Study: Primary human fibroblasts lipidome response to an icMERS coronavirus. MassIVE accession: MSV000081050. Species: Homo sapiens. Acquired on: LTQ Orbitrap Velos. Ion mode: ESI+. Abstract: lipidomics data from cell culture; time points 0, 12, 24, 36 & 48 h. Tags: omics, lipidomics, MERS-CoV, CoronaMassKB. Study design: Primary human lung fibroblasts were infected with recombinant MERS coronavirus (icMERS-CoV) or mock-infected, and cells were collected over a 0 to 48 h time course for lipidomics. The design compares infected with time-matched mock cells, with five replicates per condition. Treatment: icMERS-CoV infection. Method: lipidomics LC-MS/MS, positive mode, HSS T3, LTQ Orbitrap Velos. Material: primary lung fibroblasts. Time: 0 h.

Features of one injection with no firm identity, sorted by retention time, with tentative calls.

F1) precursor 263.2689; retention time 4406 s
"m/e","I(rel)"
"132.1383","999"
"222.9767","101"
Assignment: Ion formula probably C14H35N2O2+. (p = 0.54).
Peaks:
  132.1383 C7H18NO+

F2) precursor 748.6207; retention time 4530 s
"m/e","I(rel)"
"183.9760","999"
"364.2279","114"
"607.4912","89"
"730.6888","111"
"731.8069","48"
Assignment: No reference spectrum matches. Candidate ion formulas, none certain: C42H87NO7P+ 0.36.

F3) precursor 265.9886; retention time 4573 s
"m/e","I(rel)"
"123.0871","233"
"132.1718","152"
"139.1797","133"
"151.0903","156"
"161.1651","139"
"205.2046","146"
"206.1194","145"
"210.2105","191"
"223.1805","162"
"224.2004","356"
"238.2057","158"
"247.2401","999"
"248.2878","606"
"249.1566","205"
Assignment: Likely inorganic or metal-containing ion. A better scan would help confirm this. (p = 0.78)

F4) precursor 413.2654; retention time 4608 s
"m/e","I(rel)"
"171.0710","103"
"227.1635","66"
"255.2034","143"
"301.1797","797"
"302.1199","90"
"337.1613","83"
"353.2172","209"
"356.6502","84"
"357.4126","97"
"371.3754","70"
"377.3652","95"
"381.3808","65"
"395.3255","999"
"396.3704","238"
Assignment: Ion formula probably C24H38NaO4+.

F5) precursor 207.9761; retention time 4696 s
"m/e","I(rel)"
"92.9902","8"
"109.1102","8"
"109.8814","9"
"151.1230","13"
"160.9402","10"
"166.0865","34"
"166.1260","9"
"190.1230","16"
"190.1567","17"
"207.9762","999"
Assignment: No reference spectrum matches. No formula scored well.

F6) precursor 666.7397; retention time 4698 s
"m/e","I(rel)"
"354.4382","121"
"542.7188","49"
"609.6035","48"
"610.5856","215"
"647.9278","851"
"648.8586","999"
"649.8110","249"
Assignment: Likely inorganic or metal-containing ion. (p = 0.65)

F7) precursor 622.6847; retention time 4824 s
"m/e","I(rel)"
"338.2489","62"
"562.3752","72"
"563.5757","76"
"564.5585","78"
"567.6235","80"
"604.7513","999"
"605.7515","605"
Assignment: Likely inorganic or metal-containing ion. (p = 0.65)

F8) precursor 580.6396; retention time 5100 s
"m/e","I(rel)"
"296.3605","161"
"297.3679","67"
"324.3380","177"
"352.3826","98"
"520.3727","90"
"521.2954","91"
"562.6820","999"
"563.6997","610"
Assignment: Ion formula probably C39H82NO+. A better scan would help confirm this.

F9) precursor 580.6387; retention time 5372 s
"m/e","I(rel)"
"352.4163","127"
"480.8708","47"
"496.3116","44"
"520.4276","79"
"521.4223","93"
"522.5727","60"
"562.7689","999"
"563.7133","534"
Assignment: Likely inorganic or metal-containing ion. (p = 0.65)

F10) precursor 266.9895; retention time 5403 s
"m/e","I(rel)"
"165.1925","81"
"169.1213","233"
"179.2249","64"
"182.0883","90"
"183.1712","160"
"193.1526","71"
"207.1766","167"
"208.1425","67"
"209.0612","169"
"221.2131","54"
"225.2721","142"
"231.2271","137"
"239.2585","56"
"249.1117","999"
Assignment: Likely inorganic or metal-containing ion. A better scan would help confirm this. (p = 0.78)

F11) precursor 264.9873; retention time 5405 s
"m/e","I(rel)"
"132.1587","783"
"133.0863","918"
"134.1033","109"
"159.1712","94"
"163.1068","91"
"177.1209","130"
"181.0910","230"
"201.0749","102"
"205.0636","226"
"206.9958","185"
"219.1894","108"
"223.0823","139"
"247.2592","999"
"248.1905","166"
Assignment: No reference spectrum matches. No formula scored well.
